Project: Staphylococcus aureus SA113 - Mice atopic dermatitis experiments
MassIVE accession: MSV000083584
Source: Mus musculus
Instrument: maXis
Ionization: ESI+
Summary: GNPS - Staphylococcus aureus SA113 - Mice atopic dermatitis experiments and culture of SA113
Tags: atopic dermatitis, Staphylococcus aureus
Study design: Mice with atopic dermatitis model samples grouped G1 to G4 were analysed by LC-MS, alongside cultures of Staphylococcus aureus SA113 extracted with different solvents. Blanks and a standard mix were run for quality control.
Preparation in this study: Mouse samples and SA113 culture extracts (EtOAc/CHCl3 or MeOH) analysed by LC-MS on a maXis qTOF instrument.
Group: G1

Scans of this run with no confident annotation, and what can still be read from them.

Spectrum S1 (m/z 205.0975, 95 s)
- top, > 50 %: 188.0695 [C11H10NO2+ loss of NH3]
- high, 15–50 %: 205.0981 [precursor]
- mid, 4–15 %: 146.0601 [C9H8NO+ loss of C2H5NO]	189.0712
- low, ≤ 4 %: 169.0890
-> [M+H]+ of C11H12N2O2, probably Tryptophan, NC(Cc1c[nH]c2ccccc12)C(=O)O. A better scan would help confirm this. Estimated probability 0.72.
Possible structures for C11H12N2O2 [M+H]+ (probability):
  Tryptophan, NC(Cc1c[nH]c2ccccc12)C(=O)O: 0.72
  something else: 0.28

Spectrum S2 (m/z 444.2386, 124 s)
- top, > 50 %: 244.1294 [C10H18N3O4+]
- high, 15–50 %: 444.2419 [precursor]
- mid, 4–15 %: 173.1274	227.0986 [C5H15N4O6+]	230.1129 [C9H16N3O4+]	245.1293	246.1338
- low, ≤ 4 %: 147.0744	201.1240	211.0916	226.1106
-> Tentative composition C19H34N5O7+. A better scan would help confirm this. Estimated probability 0.72.
Possible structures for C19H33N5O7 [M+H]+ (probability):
  CCC(C)C(NC(=O)C(N)CO)C(=O)N1CCCC1C(=O)NC(CCC(N)=O)C(=O)O (in silico): 0.08
  CC(C)CC(NC(=O)C(N)CO)C(=O)N1CCCC1C(=O)NC(CCC(N)=O)C(=O)O (in silico): 0.04
  something else: 0.88

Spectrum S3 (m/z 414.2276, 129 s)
- top, > 50 %: 244.1272
- high, 15–50 %: 414.2316 [precursor]
- mid, 4–15 %: 183.1462	213.1216 [C5H17N4O5+]	214.1217	245.1322	267.1154 [C16H15N2O2+]	268.1724	353.2298
- low, ≤ 4 %: 181.0825	224.0921	227.1120	299.1174	357.3359
-> Likely formula C18H31N5O6 ([M+H]+, ion C18H32N5O6+). A better scan would help confirm this. Estimated probability 0.80.
Possible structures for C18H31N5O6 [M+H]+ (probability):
  CC(N)C(=O)NC(C(=O)N1CCCC1C(=O)NC(CCC(N)=O)C(=O)O)C(C)C (in silico): 0.04
  CCC(C)C(NC(=O)CN)C(=O)N1CCCC1C(=O)NC(CCC(N)=O)C(=O)O (in silico): 0.04
  CC(C)CC(NC(=O)CN)C(=O)N1CCCC1C(=O)NC(CCC(N)=O)C(=O)O (in silico): 0.03
  something else: 0.89

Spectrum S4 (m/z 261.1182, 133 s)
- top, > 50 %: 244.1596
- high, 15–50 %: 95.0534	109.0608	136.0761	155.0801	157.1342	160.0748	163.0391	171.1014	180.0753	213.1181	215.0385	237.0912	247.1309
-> Mass differences fit CH4S to 213.1181. Formula: undetermined. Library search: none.

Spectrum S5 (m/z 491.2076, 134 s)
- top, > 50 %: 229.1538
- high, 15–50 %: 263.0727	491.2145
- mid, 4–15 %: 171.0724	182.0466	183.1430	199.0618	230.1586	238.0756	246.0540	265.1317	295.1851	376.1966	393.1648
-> Formula: undetermined. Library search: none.

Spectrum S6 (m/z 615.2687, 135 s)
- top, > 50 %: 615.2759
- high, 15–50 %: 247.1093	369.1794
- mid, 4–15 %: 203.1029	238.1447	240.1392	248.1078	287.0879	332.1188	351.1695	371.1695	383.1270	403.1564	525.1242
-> Tentative composition C33H36FN6O5+. Estimated probability 0.58.

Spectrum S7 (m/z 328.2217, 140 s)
- top, > 50 %: 116.0701 [C5H10NO2+]	213.1592 [C11H21N2O2+]
- high, 15–50 %: 185.1642 [C10H21N2O+]	214.1620	328.2180
- mid, 4–15 %: 86.0945	117.0723
- low, ≤ 4 %: 99.0825	102.0544	127.0725	167.0728	186.1625	223.0819	233.1277
-> Tentatively Ile-Val-Pro, CCC(C)C(N)C(=O)NC(C(=O)N1CCCC1C(=O)O)C(C)C or a related isomer (C16H29N3O4, [M+H]+). Estimated probability 0.52.
Possible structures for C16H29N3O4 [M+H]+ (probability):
  Val-Leu-Pro, CC(C)CC(NC(=O)C(N)C(C)C)C(=O)N1CCCC1C(=O)O: 0.29
  Val-Ile-Pro, CCC(C)C(NC(=O)C(N)C(C)C)C(=O)N1CCCC1C(=O)O: 0.14
  Ile-Val-Pro, CCC(C)C(N)C(=O)NC(C(=O)N1CCCC1C(=O)O)C(C)C: 0.06
  Leu-Val-Pro, CC(C)CC(N)C(=O)NC(C(=O)N1CCCC1C(=O)O)C(C)C: 0.05
  something else: 0.46

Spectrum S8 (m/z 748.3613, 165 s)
- top, > 50 %: 244.1632
- high, 15–50 %: 233.0991	261.0906	488.2878
- mid, 4–15 %: 185.0907	217.1328 [C13H17N2O+]	226.1509 [C6H20N5O4+]	243.0770	245.1239 [C9H17N4O4+]	245.1653	358.1375	376.1581	489.2949	730.3579 [C35H52N7O8S+ loss of H2O]
-> [M+H]+ of C35H53N7O9S; probably CSCCC(NC(=O)C(N)CCC(=O)O)C(=O)N1CCCC1C(=O)NC(Cc1ccccc1)C(=O)N1CCCC1C(=O)NC(CCCCN)C(=O)O or a near isomer. Estimated probability 0.72.
Possible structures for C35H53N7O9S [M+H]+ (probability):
  CSCCC(NC(=O)C(N)CCC(=O)O)C(=O)N1CCCC1C(=O)NC(Cc1ccccc1)C(=O)N1CCCC1C(=O)NC(CCCCN)C(=O)O: 0.72
  something else: 0.28
